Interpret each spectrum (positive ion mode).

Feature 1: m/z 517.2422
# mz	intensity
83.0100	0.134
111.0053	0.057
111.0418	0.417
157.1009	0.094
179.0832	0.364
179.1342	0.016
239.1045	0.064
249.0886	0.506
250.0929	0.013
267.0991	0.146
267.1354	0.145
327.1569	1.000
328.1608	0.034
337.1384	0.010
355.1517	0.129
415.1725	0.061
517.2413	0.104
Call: Tentative composition C28H37O9+. A better scan would help confirm this. tR 2.7 min.

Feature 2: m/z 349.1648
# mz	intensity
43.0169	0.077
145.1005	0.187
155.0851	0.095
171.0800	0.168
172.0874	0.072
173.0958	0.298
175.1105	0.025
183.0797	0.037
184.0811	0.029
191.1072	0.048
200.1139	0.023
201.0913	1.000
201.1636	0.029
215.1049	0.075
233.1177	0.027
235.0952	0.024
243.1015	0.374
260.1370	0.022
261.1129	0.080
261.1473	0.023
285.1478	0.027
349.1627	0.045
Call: Tentative composition C19H25O6+. tR 2.6 min.
Annotated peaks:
  43.0169 C2H3O+
  145.1005 C11H13+
  155.0851 C12H11+
  171.0800 C12H11O+
  173.0958 C12H13O+
  191.1072 C12H15O2+
  201.0913 C13H13O2+
  215.1049 C14H15O2+
  243.1015 C15H15O3+
  261.1129 C15H17O4+ (C4H8O2 lost)
  349.1627 precursor

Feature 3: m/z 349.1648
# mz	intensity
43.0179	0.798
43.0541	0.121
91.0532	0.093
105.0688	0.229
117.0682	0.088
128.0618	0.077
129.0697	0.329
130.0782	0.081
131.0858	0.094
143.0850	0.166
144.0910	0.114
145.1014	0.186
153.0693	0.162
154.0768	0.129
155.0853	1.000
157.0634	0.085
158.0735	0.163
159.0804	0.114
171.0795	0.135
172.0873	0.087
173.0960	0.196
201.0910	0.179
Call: Composition C19H25O6+; not identified further. A better scan would help confirm this. tR 2.6 min.
Annotated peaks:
  43.0179 C2H3O+
  43.0541 C3H7+
  91.0532 C7H7+
  105.0688 C8H9+
  129.0697 C10H9+
  131.0858 C10H11+
  143.0850 C11H11+
  145.1014 C11H13+
  153.0693 C12H9+
  154.0768 C12H10+•
  155.0853 C12H11+
  157.0634 C11H9O+
  159.0804 C11H11O+
  171.0795 C12H11O+
  173.0960 C12H13O+
  201.0910 C13H13O2+

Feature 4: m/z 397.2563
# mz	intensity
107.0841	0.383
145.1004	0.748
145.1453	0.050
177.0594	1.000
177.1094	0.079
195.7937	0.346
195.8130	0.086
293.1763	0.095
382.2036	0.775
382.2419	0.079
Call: Tentative composition C22H37O6+. A better scan would help confirm this. Much of the strong signal is not assigned to this ion. tR 2.8 min.

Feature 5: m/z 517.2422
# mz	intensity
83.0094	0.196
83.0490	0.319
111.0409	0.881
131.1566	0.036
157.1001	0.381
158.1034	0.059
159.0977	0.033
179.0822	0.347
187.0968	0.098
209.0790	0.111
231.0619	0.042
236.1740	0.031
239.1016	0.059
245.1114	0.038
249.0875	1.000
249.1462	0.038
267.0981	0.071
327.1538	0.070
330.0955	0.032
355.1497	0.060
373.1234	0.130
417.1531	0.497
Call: Tentative composition C28H37O9+. A better scan would help confirm this. Much of the strong signal is not assigned to this ion. tR 2.8 min.

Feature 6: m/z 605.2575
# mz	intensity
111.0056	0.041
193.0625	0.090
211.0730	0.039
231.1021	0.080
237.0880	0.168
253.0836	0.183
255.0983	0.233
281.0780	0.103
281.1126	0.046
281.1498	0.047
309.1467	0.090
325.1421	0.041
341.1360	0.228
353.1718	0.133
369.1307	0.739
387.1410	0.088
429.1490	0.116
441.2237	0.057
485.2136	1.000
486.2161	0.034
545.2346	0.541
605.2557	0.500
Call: Ion C29H42NaO12+, likely [M+Na]+ of C29H42O12; structure open. tR 2.6 min.
Annotated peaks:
  111.0056 C3H4NaO3+
  193.0625 C12H10NaO+
  231.1021 C14H15O3+
  237.0880 C14H14NaO2+
  255.0983 C14H16NaO3+
  281.0780 C15H14NaO4+
  281.1126 C16H18NaO3+
  281.1498 C17H22NaO2+
  369.1307 C19H22NaO6+
  429.1490 C21H26NaO8+
  545.2346 C27H38NaO10+ (C2H4O2 lost)
  605.2557 precursor

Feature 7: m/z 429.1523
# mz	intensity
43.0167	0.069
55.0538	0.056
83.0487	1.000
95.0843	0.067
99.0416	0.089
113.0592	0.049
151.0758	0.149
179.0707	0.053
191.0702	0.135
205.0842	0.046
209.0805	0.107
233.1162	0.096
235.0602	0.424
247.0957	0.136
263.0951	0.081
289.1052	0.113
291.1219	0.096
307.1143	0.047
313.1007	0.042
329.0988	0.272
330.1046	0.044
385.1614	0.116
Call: Ion C21H26NaO8+, likely [M+Na]+ of C21H26O8; structure open. tR 2.8 min.
Annotated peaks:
  43.0167 C2H3O+
  55.0538 C4H7+
  83.0487 C5H7O+
  95.0843 C7H11+
  99.0416 C3H8NaO2+
  113.0592 C6H9O2+
  151.0758 C9H11O2+
  179.0707 C10H11O3+
  191.0702 C11H11O3+
  209.0805 C11H13O4+
  233.1162 C14H17O3+
  235.0602 C12H11O5+
  247.0957 C14H15O4+
  291.1219 C16H19O5+
  307.1143 C14H20NaO6+
  329.0988 C16H18NaO6+
  385.1614 C20H26NaO6+ (CO2 lost)

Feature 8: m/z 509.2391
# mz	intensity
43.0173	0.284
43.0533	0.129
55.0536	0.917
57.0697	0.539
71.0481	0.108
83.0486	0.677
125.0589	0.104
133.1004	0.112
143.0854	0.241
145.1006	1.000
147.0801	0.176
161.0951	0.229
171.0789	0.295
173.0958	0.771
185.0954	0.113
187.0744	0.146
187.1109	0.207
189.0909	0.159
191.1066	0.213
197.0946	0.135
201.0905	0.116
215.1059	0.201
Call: Tentatively Nortrilobolide, CC=C(C)C(=O)OC1CC2C(=C1C)C1OC(=O)C(C)(O)C1(O)C(OC(=O)CCC)CC2(C)OC(C)=O (C26H36O10, [M+H]+). tR 2.6 min.
Chance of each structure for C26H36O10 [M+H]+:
  0.60 Nortrilobolide, CC=C(C)C(=O)OC1CC2C(=C1C)C1OC(=O)C(C)(O)C1(O)C(OC(=O)CCC)CC2(C)OC(C)=O
  0.40 not listed
Annotated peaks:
  43.0173 C2H3O+
  43.0533 C3H7+
  55.0536 C4H7+
  57.0697 C4H9+
  71.0481 C4H7O+
  83.0486 C5H7O+
  125.0589 C7H9O2+
  133.1004 C10H13+
  143.0854 C11H11+
  145.1006 C11H13+
  147.0801 C10H11O+
  161.0951 C11H13O+
  171.0789 C12H11O+
  173.0958 C12H13O+
  185.0954 C13H13O+
  187.0744 C12H11O2+
  187.1109 C13H15O+
  189.0909 C12H13O2+
  191.1066 C12H15O2+
  197.0946 C14H13O+
  201.0905 C13H13O2+
  215.1059 C14H15O2+

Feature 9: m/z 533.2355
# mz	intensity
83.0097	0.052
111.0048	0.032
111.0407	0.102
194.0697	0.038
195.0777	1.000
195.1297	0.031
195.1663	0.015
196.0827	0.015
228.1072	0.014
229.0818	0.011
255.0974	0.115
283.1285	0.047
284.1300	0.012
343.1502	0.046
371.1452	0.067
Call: Composition C26H38NaO10+; not identified further. A better scan would help confirm this. tR 2.7 min.
Annotated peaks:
  83.0097 C2H4NaO2+
  111.0407 C4H8NaO2+
  195.0777 C12H12NaO+
  255.0974 C14H16NaO3+
  283.1285 C16H20NaO3+
  343.1502 C18H24NaO5+
  371.1452 C19H24NaO6+

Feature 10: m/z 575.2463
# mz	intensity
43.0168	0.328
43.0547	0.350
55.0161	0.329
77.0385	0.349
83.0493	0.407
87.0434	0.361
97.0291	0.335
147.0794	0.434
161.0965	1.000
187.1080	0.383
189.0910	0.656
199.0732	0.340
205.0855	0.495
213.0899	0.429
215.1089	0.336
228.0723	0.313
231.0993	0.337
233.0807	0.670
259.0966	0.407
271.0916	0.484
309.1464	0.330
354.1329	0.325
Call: Ion C28H40NaO11+, likely [M+Na]+ of C28H40O11; structure open. Another ion of the same compound would help confirm this. tR 2.8 min.
Annotated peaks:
  43.0168 C2H3O+
  43.0547 C3H7+
  55.0161 CH4NaO+
  77.0385 C6H5+
  83.0493 C5H7O+
  87.0434 C4H7O2+
  97.0291 C5H5O2+
  147.0794 C10H11O+
  161.0965 C11H13O+
  187.1080 C11H16NaO+
  189.0910 C12H13O2+
  199.0732 C11H12NaO2+
  205.0855 C12H13O3+
  213.0899 C14H13O2+
  231.0993 C12H16NaO3+
  233.0807 C13H13O4+
  259.0966 C15H15O4+
  271.0916 C14H16NaO4+

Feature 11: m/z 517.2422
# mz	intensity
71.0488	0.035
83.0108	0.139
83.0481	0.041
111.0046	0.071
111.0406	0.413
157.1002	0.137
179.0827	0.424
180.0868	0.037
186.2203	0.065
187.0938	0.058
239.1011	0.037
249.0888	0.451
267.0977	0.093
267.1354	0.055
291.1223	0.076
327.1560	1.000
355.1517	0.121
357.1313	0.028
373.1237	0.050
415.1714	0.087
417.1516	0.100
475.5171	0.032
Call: Tentative composition C28H37O9+. A better scan would help confirm this. tR 2.8 min.
Annotated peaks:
  83.0481 C5H7O+
  157.1002 C12H13+
  249.0888 C17H13O2+
  267.1354 C18H19O2+
  291.1223 C16H19O5+
  327.1560 C20H23O4+
  355.1517 C21H23O5+
  415.1714 C23H27O7+
  417.1516 C22H25O8+

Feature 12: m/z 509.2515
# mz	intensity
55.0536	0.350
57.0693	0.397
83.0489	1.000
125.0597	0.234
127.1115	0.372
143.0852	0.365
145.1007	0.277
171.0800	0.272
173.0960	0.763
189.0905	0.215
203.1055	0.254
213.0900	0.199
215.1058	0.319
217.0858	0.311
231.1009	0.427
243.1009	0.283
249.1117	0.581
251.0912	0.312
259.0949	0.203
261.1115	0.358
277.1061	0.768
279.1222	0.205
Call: Small ions: 145.1007 C11H13+, 143.0852 C11H11+, 57.0693 C4H9+, 55.0536 C4H7+. Ranked ion formulas (unconfirmed): C30H37O7+, score 0.20. tR 2.6 min.

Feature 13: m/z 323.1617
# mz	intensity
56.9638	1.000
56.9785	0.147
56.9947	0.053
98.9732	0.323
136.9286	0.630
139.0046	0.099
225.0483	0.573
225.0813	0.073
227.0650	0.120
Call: Tentative composition C19H24NaO3+. A better scan would help confirm this. Much of the strong signal is not assigned to this ion. tR 2.7 min.

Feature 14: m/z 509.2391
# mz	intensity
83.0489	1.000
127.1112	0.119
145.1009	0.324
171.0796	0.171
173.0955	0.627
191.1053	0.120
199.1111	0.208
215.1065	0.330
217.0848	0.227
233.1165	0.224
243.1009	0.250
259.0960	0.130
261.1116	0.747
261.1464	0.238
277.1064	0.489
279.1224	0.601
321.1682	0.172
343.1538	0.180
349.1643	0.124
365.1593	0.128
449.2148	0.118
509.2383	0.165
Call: Tentatively Nortrilobolide, CC=C(C)C(=O)OC1CC2C(=C1C)C1OC(=O)C(C)(O)C1(O)C(OC(=O)CCC)CC2(C)OC(C)=O (C26H36O10, [M+H]+). tR 2.6 min.
Chance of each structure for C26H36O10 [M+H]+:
  0.53 Nortrilobolide, CC=C(C)C(=O)OC1CC2C(=C1C)C1OC(=O)C(C)(O)C1(O)C(OC(=O)CCC)CC2(C)OC(C)=O
  0.47 not listed
Annotated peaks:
  83.0489 C5H7O+
  127.1112 C8H15O+
  145.1009 C11H13+
  171.0796 C12H11O+
  173.0955 C12H13O+
  191.1053 C12H15O2+
  199.1111 C14H15O+
  215.1065 C14H15O2+
  217.0848 C13H13O3+
  233.1165 C14H17O3+
  243.1009 C15H15O3+
  259.0960 C15H15O4+
  261.1116 C15H17O4+
  261.1464 C16H21O3+
  277.1064 C15H17O5+
  279.1224 C15H19O5+
  321.1682 C18H25O5+
  343.1538 C20H23O5+
  349.1643 C19H25O6+
  365.1593 C19H25O7+
  449.2148 C24H33O8+ (C2H4O2 lost)
  509.2383 precursor

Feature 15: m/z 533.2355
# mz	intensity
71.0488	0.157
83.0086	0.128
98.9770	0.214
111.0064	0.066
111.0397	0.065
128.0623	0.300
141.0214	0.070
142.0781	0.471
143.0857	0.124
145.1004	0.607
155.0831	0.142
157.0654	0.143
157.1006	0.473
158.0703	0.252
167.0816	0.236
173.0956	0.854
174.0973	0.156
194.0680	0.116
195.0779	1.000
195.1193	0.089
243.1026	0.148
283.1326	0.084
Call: Composition C26H38NaO10+; not identified further. A better scan would help confirm this. tR 2.7 min.
Annotated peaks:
  71.0488 C4H7O+
  111.0064 C5H3O3+
  128.0623 C10H8+•
  142.0781 C11H10+•
  143.0857 C11H11+
  145.1004 C11H13+
  157.0654 C11H9O+
  157.1006 C12H13+
  158.0703 C9H11NaO+•
  173.0956 C12H13O+
  195.0779 C12H12NaO+
  243.1026 C15H15O3+
  283.1326 C18H19O3+

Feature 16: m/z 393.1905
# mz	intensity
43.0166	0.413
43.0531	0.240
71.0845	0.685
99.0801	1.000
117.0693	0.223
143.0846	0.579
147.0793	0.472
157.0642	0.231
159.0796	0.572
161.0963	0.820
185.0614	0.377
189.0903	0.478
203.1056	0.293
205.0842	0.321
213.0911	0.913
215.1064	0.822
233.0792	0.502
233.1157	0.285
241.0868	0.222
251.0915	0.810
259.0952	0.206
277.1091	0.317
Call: Ion C21H29O7+, likely [M+H]+ of C21H28O7; structure open. tR 2.8 min.
Annotated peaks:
  43.0531 C3H7+
  71.0845 C5H11+
  99.0801 C6H11O+
  117.0693 C9H9+
  143.0846 C11H11+
  147.0793 C10H11O+
  157.0642 C11H9O+
  159.0796 C11H11O+
  161.0963 C11H13O+
  189.0903 C12H13O2+
  203.1056 C13H15O2+
  205.0842 C12H13O3+
  213.0911 C14H13O2+
  215.1064 C14H15O2+
  233.0792 C13H13O4+
  233.1157 C14H17O3+
  251.0915 C13H15O5+
  259.0952 C15H15O4+

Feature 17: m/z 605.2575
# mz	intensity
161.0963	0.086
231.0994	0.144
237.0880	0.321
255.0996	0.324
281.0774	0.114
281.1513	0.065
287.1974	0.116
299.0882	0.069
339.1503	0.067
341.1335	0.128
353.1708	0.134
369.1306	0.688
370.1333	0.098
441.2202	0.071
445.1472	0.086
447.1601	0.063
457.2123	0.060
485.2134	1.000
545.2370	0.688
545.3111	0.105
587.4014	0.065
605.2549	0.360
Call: Ion C29H42NaO12+, likely [M+Na]+ of C29H42O12; structure open. tR 2.6 min.
Annotated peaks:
  161.0963 C11H13O+
  237.0880 C14H14NaO2+
  281.0774 C15H14NaO4+
  281.1513 C17H22NaO2+
  287.1974 C17H28NaO2+
  299.0882 C15H16NaO5+
  341.1335 C18H22NaO5+
  353.1708 C20H26NaO4+
  369.1306 C19H22NaO6+
  445.1472 C21H26NaO9+
  447.1601 C21H28NaO9+
  605.2549 precursor

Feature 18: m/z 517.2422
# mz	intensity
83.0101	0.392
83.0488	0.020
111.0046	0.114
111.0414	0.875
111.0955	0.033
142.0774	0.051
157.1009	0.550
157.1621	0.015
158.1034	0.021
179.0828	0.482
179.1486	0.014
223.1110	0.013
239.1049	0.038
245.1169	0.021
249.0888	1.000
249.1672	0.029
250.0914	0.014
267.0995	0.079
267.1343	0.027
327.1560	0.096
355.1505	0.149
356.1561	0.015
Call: Tentative composition C28H37O9+. A better scan would help confirm this. Much of the strong signal is not assigned to this ion. tR 2.8 min.

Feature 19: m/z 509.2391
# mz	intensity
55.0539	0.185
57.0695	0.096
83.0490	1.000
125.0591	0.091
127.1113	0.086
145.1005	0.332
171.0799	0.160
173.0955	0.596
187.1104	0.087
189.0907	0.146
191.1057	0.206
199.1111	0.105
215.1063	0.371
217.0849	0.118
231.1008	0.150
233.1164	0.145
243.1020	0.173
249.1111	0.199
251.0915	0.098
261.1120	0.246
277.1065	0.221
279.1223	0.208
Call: Tentatively Nortrilobolide, CC=C(C)C(=O)OC1CC2C(=C1C)C1OC(=O)C(C)(O)C1(O)C(OC(=O)CCC)CC2(C)OC(C)=O (C26H36O10, [M+H]+). tR 2.6 min.
Chance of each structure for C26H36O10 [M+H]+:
  0.54 Nortrilobolide, CC=C(C)C(=O)OC1CC2C(=C1C)C1OC(=O)C(C)(O)C1(O)C(OC(=O)CCC)CC2(C)OC(C)=O
  0.46 not listed
Annotated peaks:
  55.0539 C4H7+
  57.0695 C4H9+
  83.0490 C5H7O+
  125.0591 C7H9O2+
  127.1113 C8H15O+
  145.1005 C11H13+
  171.0799 C12H11O+
  173.0955 C12H13O+
  187.1104 C13H15O+
  189.0907 C12H13O2+
  191.1057 C12H15O2+
  199.1111 C14H15O+
  215.1063 C14H15O2+
  217.0849 C13H13O3+
  231.1008 C14H15O3+
  233.1164 C14H17O3+
  243.1020 C15H15O3+
  249.1111 C14H17O4+
  251.0915 C13H15O5+
  261.1120 C15H17O4+
  277.1065 C15H17O5+
  279.1223 C15H19O5+

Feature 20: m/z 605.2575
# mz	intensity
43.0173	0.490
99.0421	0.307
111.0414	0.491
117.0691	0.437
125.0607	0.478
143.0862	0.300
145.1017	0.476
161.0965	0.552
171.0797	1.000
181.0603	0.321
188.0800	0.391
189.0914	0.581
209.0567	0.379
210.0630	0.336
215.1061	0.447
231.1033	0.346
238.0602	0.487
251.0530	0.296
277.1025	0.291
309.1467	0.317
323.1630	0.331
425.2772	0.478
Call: Tentative composition C31H41O12+. tR 2.6 min.
Chance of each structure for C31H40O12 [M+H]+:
  0.14 C=C1C(C2(C)C(CC(=O)O)OCC3(C)OC(=O)CC32)C(O)C(OC(=O)C(O)C(C)C)C2(C)C(c3ccoc3)C(O)C3OC132
  0.05 C=C1C2C(OC(CC(=O)O)C2(C)C2CC(=O)OC2(C)CO)C(OC(=O)C(O)C(C)C)C2(C)C(c3ccoc3)C(O)C3OC132
  0.81 not listed
Annotated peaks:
  43.0173 C2H3O+
  117.0691 C9H9+
  143.0862 C11H11+
  145.1017 C11H13+
  161.0965 C11H13O+
  171.0797 C12H11O+
  189.0914 C12H13O2+
  215.1061 C14H15O2+
  251.0530 C12H11O6+
  309.1467 C20H21O3+
  323.1630 C21H23O3+

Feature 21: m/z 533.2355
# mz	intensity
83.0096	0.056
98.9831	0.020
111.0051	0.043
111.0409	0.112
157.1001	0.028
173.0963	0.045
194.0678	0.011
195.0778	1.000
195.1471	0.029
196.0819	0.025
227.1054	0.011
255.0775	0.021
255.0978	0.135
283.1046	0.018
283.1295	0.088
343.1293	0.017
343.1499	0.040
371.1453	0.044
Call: Composition C26H38NaO10+; not identified further. A better scan would help confirm this. tR 2.7 min.
Annotated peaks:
  83.0096 C2H4NaO2+
  111.0051 C3H4NaO3+
  111.0409 C4H8NaO2+
  173.0963 C12H13O+
  195.0778 C12H12NaO+
  255.0978 C14H16NaO3+
  283.1295 C16H20NaO3+
  343.1499 C18H24NaO5+
  371.1453 C19H24NaO6+

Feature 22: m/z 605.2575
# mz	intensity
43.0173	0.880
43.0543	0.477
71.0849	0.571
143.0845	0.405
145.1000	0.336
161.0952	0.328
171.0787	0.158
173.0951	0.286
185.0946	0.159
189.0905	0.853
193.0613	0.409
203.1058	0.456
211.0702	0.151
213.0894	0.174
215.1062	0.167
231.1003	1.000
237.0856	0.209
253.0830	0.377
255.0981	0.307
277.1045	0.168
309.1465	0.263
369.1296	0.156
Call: Tentative composition C31H41O12+. A better scan would help confirm this. tR 2.6 min.
Annotated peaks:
  43.0173 C2H3O+
  43.0543 C3H7+
  71.0849 C5H11+
  143.0845 C11H11+
  145.1000 C11H13+
  161.0952 C11H13O+
  173.0951 C12H13O+
  185.0946 C13H13O+
  189.0905 C12H13O2+
  203.1058 C13H15O2+
  213.0894 C14H13O2+
  215.1062 C14H15O2+
  231.1003 C14H15O3+
  277.1045 C15H17O5+
  309.1465 C20H21O3+

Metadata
Organism or sample type: Thapsia garganica
Preparation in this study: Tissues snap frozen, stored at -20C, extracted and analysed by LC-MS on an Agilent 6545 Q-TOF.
Study: Thapsia Chemical Defense
MassIVE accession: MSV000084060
